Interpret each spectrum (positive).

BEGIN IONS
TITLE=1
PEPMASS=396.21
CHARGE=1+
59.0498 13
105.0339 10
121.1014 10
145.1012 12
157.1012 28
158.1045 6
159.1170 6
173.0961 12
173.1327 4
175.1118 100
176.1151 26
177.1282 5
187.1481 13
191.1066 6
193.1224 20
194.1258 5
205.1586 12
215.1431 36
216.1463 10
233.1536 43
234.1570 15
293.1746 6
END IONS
C21H31O7+; most likely C21H30O7 as [M+H]+. No structure assigned. What was isolated is the M+1 isotope of that ion. Confidence 0.71. Retention 5.7 min.

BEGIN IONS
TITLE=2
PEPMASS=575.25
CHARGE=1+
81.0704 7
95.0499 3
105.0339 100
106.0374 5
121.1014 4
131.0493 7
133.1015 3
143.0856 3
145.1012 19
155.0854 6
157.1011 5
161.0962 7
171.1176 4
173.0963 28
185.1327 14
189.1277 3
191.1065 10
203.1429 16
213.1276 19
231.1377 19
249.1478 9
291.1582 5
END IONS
Low-mass fragments fit 157.1011 C12H13+, 155.0854 C12H11+, 81.0704 C6H9+. Retention 5.7 min.

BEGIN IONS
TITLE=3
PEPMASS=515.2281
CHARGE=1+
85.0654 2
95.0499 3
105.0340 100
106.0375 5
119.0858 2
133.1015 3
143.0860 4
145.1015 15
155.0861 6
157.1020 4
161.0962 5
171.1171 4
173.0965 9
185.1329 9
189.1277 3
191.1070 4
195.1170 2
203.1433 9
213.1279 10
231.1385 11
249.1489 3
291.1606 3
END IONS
Low-mass fragments fit 155.0861 C12H11+. Retention 5.7 min.

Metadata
Sample origin: Euphorbiaceae
Mass spectrometer: Q-Exactive Plus
Preparation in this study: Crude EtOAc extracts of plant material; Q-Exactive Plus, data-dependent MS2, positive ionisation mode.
Material: plant crude extract
Setting: New Caledonia
Method: Q-Exactive Plus, ddMS2, positive mode
Extract: ethyl acetate
Dataset: New Caledonian Euphorbiaceae part1
MassIVE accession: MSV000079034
